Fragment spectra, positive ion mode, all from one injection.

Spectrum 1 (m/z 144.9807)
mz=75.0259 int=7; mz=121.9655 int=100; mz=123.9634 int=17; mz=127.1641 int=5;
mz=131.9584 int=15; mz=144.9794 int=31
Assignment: Tentative composition C2H7ClO3P+. This scan alone may not settle the call. Some main peaks are unassigned, so the spectrum may be mixed. Retention time: 9.6 min.

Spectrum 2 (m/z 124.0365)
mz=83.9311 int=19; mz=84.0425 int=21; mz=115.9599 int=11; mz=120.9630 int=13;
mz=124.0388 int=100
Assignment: Tentative composition C4H7NNaO2+. Retention time: 9.6 min.

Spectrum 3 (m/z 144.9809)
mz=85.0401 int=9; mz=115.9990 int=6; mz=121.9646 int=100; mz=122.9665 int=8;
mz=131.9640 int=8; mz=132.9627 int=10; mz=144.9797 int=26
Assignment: Likely inorganic or metal-containing ion. (p = 0.80). Retention time: 9.6 min.

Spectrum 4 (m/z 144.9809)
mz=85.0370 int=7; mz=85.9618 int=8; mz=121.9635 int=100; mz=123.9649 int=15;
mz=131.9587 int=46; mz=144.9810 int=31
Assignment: Likely inorganic or metal-containing ion. (p = 0.80). Retention time: 9.6 min.

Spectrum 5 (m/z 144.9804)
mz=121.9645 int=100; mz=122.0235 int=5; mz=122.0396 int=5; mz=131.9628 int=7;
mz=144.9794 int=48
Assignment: Tentative composition C2H7ClO3P+. This scan alone may not settle the call. Some main peaks are unassigned, so the spectrum may be mixed. Retention time: 9.6 min.

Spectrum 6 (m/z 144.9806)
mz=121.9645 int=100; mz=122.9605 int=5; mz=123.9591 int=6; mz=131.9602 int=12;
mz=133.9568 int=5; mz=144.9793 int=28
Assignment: Tentative composition C2H7ClO3P+. This scan alone may not settle the call. Some main peaks are unassigned, so the spectrum may be mixed. Retention time: 9.7 min.

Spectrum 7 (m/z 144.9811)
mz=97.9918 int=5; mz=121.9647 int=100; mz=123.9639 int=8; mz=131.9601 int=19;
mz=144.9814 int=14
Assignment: Likely inorganic or metal-containing ion. (p = 0.80). Retention time: 9.7 min.

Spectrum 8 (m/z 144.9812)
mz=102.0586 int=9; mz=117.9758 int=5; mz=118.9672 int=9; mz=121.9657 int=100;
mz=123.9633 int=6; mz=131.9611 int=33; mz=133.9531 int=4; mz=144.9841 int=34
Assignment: Likely inorganic or metal-containing ion. (p = 0.80). Retention time: 9.7 min.

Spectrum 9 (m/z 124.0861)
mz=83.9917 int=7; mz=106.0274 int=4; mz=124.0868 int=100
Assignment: Composition C6H10N3+; not identified further. This scan alone may not settle the call. Retention time: 9.7 min.

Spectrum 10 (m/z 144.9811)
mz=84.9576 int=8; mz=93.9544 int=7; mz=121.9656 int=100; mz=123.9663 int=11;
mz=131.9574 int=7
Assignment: Tentative composition C2H7ClO3P+. Some main peaks are unassigned, so the spectrum may be mixed. Retention time: 9.7 min.

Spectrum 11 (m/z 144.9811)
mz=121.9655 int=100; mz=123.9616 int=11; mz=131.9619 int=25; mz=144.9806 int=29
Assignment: Likely inorganic or metal-containing ion. (p = 0.80). Retention time: 9.7 min.

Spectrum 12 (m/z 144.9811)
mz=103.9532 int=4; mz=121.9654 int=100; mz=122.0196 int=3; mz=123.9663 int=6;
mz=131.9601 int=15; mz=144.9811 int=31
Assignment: Likely inorganic or metal-containing ion. (p = 0.80). Retention time: 9.8 min.

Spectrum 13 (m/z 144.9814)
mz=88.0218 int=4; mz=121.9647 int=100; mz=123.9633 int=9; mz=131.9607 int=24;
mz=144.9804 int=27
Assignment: Likely inorganic or metal-containing ion. (p = 0.80). Retention time: 9.8 min.

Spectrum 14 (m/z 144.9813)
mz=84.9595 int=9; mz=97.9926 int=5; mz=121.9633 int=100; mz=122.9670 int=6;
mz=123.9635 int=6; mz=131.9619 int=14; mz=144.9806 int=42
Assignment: Likely inorganic or metal-containing ion. (p = 0.80). Retention time: 9.8 min.

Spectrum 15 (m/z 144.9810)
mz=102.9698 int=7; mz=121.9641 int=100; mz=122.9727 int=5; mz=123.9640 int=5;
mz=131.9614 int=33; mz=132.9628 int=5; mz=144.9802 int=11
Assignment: Likely inorganic or metal-containing ion. (p = 0.80). Retention time: 9.8 min.

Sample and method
Species: Citrus sinensis
Acquired on: maXis 4G
Strain: Valencia orange
Material: leaf
Extract: ethanol
Study: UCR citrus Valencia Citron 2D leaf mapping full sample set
